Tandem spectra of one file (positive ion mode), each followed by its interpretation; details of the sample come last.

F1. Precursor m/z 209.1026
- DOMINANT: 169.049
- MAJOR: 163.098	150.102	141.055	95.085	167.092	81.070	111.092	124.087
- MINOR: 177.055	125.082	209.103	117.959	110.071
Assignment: Ion formula probably C9H13N4O2+. This scan alone may not settle the call. Confidence 0.71. It comes off at 615 s.
Assigned peaks: 81.070 C6H9+ (C3H4N4O2 lost); 95.085 C7H11+ (C2H2N4O2 lost); 110.071 C5H8N3+ (C4H5NO2 lost); 111.092 C6H11N2+ (C3H2N2O2 lost); 124.087 C6H10N3+ (C3H3NO2 lost); 125.082 C5H9N4+ (C4H4O2 lost); 150.102 C8H12N3+ (CHNO2 lost); 163.098 C8H11N4+ (CH2O2 lost); 167.092 C7H11N4O+ (C2H2O lost); 209.103 precursor

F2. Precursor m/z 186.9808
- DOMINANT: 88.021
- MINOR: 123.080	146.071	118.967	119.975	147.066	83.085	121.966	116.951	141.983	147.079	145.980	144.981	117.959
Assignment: Likely inorganic or metal-containing ion. This scan alone may not settle the call. Confidence 0.78. It comes off at 616 s.

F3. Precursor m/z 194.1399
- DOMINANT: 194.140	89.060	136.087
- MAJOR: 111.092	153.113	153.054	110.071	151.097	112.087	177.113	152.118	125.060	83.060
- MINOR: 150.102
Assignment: Ion formula probably C9H16N5+. Confidence 0.81. It comes off at 617 s.
Assigned peaks: 83.060 C4H7N2+ (C5H9N3 lost); 110.071 C5H8N3+ (C4H8N2 lost); 111.092 C6H11N2+ (C3H5N3 lost); 112.087 C5H10N3+ (C4H6N2 lost); 136.087 C7H10N3+ (C2H6N2 lost); 150.102 C8H12N3+ (CH4N2 lost); 151.097 C7H11N4+ (C2H5N lost); 152.118 C8H14N3+ (CH2N2 lost); 153.113 C7H13N4+ (C2H3N lost); 194.140 precursor

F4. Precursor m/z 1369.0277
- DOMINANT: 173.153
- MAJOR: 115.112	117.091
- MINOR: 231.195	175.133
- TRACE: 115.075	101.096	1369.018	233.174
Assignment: By mass alone: 173.153 C10H21O2+, 117.091 C6H13O2+, 115.112 C7H15O+, 115.075 C6H11O2+, 101.096 C6H13O+. It comes off at 617 s.

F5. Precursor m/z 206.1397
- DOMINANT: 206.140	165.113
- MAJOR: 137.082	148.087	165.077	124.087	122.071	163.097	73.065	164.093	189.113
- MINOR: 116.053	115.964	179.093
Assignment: Ion formula probably C10H16N5+. Confidence 0.88. It comes off at 618 s.
Assigned peaks: 122.071 C6H8N3+ (C4H8N2 lost); 124.087 C6H10N3+ (C4H6N2 lost); 137.082 C6H9N4+ (C4H7N lost); 148.087 C8H10N3+ (C2H6N2 lost); 163.097 C8H11N4+ (C2H5N lost); 164.093 C7H10N5+ (C3H6 lost); 165.113 C8H13N4+ (C2H3N lost); 189.113 C10H13N4+ (NH3 lost); 206.140 precursor

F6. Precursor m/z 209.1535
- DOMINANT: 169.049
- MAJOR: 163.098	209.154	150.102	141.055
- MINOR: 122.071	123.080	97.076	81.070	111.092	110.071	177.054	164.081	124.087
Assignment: By mass alone: 150.102 C8H12N3+, 123.080 C8H11O+, 81.070 C6H9+. It comes off at 620 s.

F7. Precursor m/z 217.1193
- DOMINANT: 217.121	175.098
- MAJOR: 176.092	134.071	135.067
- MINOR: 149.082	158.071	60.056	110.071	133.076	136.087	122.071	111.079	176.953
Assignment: Ion formula probably C10H13N6+. Confidence 0.74. It comes off at 621 s.
Assigned peaks: 110.071 C5H8N3+ (C5H5N3 lost); 122.071 C6H8N3+ (C4H5N3 lost); 133.076 C8H9N2+ (C2H4N4 lost); 134.071 C7H8N3+ (C3H5N3 lost); 135.067 C6H7N4+ (C4H6N2 lost); 136.087 C7H10N3+ (C3H3N3 lost); 149.082 C7H9N4+ (C3H4N2 lost); 158.071 C9H8N3+ (CH5N3 lost); 175.098 C9H11N4+ (CH2N2 lost); 176.092 C8H10N5+ (C2H3N lost); 217.121 precursor

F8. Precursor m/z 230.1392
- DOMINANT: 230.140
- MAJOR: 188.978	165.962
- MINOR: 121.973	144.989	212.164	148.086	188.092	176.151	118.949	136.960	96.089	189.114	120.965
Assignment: Ion formula probably C12H16N5+. The call may need more than this one scan. It comes off at 622 s.

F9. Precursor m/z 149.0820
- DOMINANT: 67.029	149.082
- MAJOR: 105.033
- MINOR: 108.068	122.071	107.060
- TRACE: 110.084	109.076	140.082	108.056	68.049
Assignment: Ion C7H9N4+, likely [M+H]+ of C7H8N4; structure open. Confidence 0.80. It comes off at 622 s.
Chance of each structure for C7H8N4 [M+H]+: (4,6-Dimethylpyrimidin-2-yl)cyanamide, Cc1cc(C)nc(NC#N)n1 0.09; (2,6-dimethylpyrimidin-4-yl)cyanamide, Cc1cc(NC#N)nc(C)n1 0.09; 5,7-dimethyl-[1,2,4]triazolo[1,5-a]pyrimidine, Cc1cc(C)n2ncnc2n1 0.06; none of these 0.76
Assigned peaks: 67.029 C3H3N2+ (C4H6N2 lost); 68.049 C4H6N+ (C3H3N3 lost); 107.060 C6H7N2+ (CH2N2 lost); 108.056 C5H6N3+ (C2H3N lost); 108.068 C6H8N2+•; 109.076 C6H9N2+ (CN2 lost); 122.071 C6H8N3+ (HCN lost); 149.082 precursor

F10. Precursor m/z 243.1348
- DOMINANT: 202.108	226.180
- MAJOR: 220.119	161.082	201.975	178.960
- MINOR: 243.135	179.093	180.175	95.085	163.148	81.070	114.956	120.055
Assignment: The ion is C12H15N6+. This ion alone may not settle the call. It comes off at 622 s.

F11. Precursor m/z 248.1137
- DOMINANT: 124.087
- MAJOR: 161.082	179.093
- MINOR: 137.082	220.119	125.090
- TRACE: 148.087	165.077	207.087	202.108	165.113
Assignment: Ion formula probably C11H14N5O2+. Confidence 0.61. It comes off at 624 s.
Assigned peaks: 124.087 C6H10N3+ (C5H4N2O2 lost); 137.082 C6H9N4+ (C5H5NO2 lost); 148.087 C8H10N3+ (C3H4N2O2 lost); 161.082 C8H9N4+ (C3H5NO2 lost); 165.077 C7H9N4O+ (C4H5NO lost); 165.113 C8H13N4+ (C3HNO2 lost); 179.093 C8H11N4O+ (C3H3NO lost); 202.108 C10H12N5+ (CH2O2 lost); 207.087 C9H11N4O2+ (C2H3N lost); 220.119 C10H14N5O+ (CO lost)

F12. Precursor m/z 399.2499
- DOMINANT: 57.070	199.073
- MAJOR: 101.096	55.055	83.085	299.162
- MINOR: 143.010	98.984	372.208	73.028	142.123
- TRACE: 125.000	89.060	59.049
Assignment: [M+H]+ of C18H39O7P, probably Tri(butoxyethyl)phosphate, CCCCOCCOP(=O)(OCCOCCCC)OCCOCCCC. Likely class: Organic phosphoric acids and derivatives. Confidence 0.79. It comes off at 625 s.
Chance of each structure for C18H39O7P [M+H]+: Tri(butoxyethyl)phosphate, CCCCOCCOP(=O)(OCCOCCCC)OCCOCCCC 0.79; none of these 0.21
Assigned peaks: 55.055 C4H7+; 57.070 C4H9+; 59.049 C3H7O+; 73.028 C3H5O2+; 83.085 C6H11+; 89.060 C4H9O2+; 98.984 H4O4P+; 101.096 C6H13O+; 125.000 C2H6O4P+; 143.010 C2H8O5P+; 199.073 C6H16O5P+; 299.162 C12H28O6P+ (C6H12O lost)

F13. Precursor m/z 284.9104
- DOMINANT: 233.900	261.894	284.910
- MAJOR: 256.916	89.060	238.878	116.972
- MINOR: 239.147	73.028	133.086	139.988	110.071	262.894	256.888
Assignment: Likely inorganic or metal-containing ion. Confidence 0.80. It comes off at 628 s.

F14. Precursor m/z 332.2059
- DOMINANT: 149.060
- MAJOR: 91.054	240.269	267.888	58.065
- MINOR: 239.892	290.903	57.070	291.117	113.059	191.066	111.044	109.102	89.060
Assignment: Ion formula probably C16H30NO6+. The call may need more than this one scan. Confidence 0.58. It comes off at 628 s.
Assigned peaks: 57.070 C4H9+; 58.065 C3H8N+; 89.060 C4H9O2+; 91.054 C7H7+; 109.102 C8H13+; 111.044 C6H7O2+; 113.059 C6H9O2+; 149.060 C9H9O2+ (C7H21NO4 lost)

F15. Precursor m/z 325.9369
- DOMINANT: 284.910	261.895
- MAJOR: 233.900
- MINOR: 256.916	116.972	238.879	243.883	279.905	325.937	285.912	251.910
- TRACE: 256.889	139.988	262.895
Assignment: Likely inorganic or metal-containing ion. Confidence 0.80. It comes off at 630 s.

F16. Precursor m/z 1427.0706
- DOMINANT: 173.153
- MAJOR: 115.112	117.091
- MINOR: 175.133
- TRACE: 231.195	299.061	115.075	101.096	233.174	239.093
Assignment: By mass alone: 173.153 C10H21O2+, 117.091 C6H13O2+, 115.112 C7H15O+, 115.075 C6H11O2+, 101.096 C6H13O+. It comes off at 630 s.

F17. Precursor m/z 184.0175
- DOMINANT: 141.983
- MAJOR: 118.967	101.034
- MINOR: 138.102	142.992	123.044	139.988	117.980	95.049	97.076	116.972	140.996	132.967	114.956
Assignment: Likely inorganic or metal-containing ion. This scan alone may not settle the call. Confidence 0.78. It comes off at 631 s.

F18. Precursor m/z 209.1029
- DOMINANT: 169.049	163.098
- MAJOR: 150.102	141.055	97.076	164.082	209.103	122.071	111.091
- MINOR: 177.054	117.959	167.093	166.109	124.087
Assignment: Ion C9H13N4O2+, likely [M+H]+ of C9H12N4O2; structure open. This scan alone may not settle the call. Confidence 0.73. It comes off at 636 s.
Assigned peaks: 97.076 C5H9N2+ (C4H4N2O2 lost); 111.091 C6H11N2+ (C3H2N2O2 lost); 122.071 C6H8N3+ (C3H5NO2 lost); 124.087 C6H10N3+ (C3H3NO2 lost); 150.102 C8H12N3+ (CHNO2 lost); 163.098 C8H11N4+ (CH2O2 lost); 164.082 C8H10N3O+ (CH3NO lost); 167.093 C7H11N4O+ (C2H2O lost); 209.103 precursor

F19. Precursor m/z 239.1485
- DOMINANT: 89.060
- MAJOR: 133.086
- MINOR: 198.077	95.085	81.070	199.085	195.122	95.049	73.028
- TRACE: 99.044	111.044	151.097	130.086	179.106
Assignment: Tentatively pentaethylene glycol, OCCOCCOCCOCCOCCO or a related isomer (C10H22O6, [M+H]+). Confidence 0.58. It comes off at 638 s.
Chance of each structure for C10H22O6 [M+H]+: pentaethylene glycol, OCCOCCOCCOCCOCCO 0.43; none of these 0.57
Assigned peaks: 73.028 C3H5O2+ (C7H18O4 lost); 81.070 C6H9+ (C4H14O6 lost); 89.060 C4H9O2+ (C6H14O4 lost); 95.049 C6H7O+ (C4H16O5 lost); 95.085 C7H11+ (C3H12O6 lost); 99.044 C5H7O2+ (C5H16O4 lost); 111.044 C6H7O2+ (C4H16O4 lost); 133.086 C6H13O3+ (C4H10O3 lost); 195.122 C8H19O5+ (C2H4O lost)

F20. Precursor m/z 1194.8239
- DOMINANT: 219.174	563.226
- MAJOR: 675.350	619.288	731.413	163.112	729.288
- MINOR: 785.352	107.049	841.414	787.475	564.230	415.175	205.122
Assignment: By mass alone: 163.112 C11H15O+, 107.049 C7H7O+. It comes off at 639 s.

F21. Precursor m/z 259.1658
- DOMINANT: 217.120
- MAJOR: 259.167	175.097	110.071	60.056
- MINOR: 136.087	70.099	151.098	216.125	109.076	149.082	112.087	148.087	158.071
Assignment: Ion formula probably C13H19N6+. This ion alone may not settle the call. Confidence 0.57. It comes off at 639 s.
Assigned peaks: 109.076 C6H9N2+ (C7H10N4 lost); 110.071 C5H8N3+ (C8H11N3 lost); 112.087 C5H10N3+ (C8H9N3 lost); 136.087 C7H10N3+ (C6H9N3 lost); 148.087 C8H10N3+ (C5H9N3 lost); 149.082 C7H9N4+ (C6H10N2 lost); 151.098 C7H11N4+ (C6H8N2 lost); 158.071 C9H8N3+ (C4H11N3 lost); 175.097 C9H11N4+ (C4H8N2 lost); 216.125 C11H14N5+ (C2H5N lost); 217.120 C10H13N6+ (C3H6 lost); 259.167 precursor

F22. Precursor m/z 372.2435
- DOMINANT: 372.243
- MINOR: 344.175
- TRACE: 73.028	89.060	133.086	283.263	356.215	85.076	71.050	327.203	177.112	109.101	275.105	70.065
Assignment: Ion formula probably C25H30N3+. It comes off at 639 s.

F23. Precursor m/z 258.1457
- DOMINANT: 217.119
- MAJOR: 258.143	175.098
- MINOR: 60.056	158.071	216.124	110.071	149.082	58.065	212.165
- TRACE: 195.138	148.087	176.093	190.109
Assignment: Ion formula probably C12H16N7+. This ion alone may not settle the call. Confidence 0.84. It comes off at 640 s.
Assigned peaks: 58.065 C3H8N+; 110.071 C5H8N3+ (C7H8N4 lost); 148.087 C8H10N3+ (C4H6N4 lost); 149.082 C7H9N4+ (C5H7N3 lost); 158.071 C9H8N3+ (C3H8N4 lost); 175.098 C9H11N4+ (C3H5N3 lost); 176.093 C8H10N5+ (C4H6N2 lost); 190.109 C9H12N5+ (C3H4N2 lost); 216.124 C11H14N5+ (CH2N2 lost); 217.119 C10H13N6+ (C2H3N lost); 258.143 precursor

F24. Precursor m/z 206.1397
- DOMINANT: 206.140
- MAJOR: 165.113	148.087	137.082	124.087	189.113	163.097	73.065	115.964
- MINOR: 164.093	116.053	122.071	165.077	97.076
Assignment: Ion formula probably C10H16N5+. Confidence 0.88. It comes off at 640 s.
Assigned peaks: 97.076 C5H9N2+ (C5H7N3 lost); 122.071 C6H8N3+ (C4H8N2 lost); 124.087 C6H10N3+ (C4H6N2 lost); 137.082 C6H9N4+ (C4H7N lost); 148.087 C8H10N3+ (C2H6N2 lost); 163.097 C8H11N4+ (C2H5N lost); 164.093 C7H10N5+ (C3H6 lost); 165.113 C8H13N4+ (C2H3N lost); 189.113 C10H13N4+ (NH3 lost); 206.140 precursor

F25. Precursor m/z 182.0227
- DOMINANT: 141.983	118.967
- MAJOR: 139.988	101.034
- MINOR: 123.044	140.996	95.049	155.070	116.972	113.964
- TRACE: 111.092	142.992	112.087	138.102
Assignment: By mass alone: 101.034 C3H5N2O2+. It comes off at 640 s.

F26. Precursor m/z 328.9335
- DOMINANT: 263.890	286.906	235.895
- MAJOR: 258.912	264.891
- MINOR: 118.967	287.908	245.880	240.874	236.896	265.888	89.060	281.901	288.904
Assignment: Likely inorganic or metal-containing ion. Confidence 0.80. It comes off at 640 s.

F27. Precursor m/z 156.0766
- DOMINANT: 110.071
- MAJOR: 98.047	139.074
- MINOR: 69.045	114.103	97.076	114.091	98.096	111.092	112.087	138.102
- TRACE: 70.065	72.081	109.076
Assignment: [M+H]+ of C6H9N3O2, probably histidine, NC(Cc1c[nH]cn1)C(=O)O. Confidence 0.76. It comes off at 642 s.
Chance of each structure for C6H9N3O2 [M+H]+: histidine, NC(Cc1c[nH]cn1)C(=O)O 0.76; none of these 0.24
Assigned peaks: 69.045 C3H5N2+ (C3H5NO2 lost); 70.065 C4H8N+ (C2H2N2O2 lost); 72.081 C4H10N+ (C2N2O2 lost); 97.076 C5H9N2+ (CHNO2 lost); 110.071 C5H8N3+ histidine immonium; 112.087 C5H10N3+ (CO2 lost); 139.074 C6H9N3O+•

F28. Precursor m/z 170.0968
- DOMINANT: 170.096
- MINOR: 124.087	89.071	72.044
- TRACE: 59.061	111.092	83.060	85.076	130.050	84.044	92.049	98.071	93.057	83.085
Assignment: Ion formula probably C12H12N+. It comes off at 642 s.

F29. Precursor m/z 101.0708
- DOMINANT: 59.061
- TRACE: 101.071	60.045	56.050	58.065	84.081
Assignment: Ion C4H9N2O+, likely [M+H]+ of C4H8N2O; structure open. Confidence 0.81. It comes off at 642 s.
Assigned peaks: 56.050 C3H6N+ (CH3NO lost); 58.065 C3H8N+ (HNCO lost); 59.061 C2H7N2+ (C2H2O lost); 60.045 C2H6NO+ (C2H3N lost); 101.071 precursor

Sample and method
Source given for the study: built environment
Acquired on: Q Exactive
Study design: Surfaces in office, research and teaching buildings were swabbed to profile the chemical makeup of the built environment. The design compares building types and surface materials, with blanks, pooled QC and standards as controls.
Material: metal surface swab
Surface location: floor_addIfOfficeOrLab
Method: C18 positive ESI Q Exactive Plus
Extract: 50% ethanol
Setting: teaching building
Study: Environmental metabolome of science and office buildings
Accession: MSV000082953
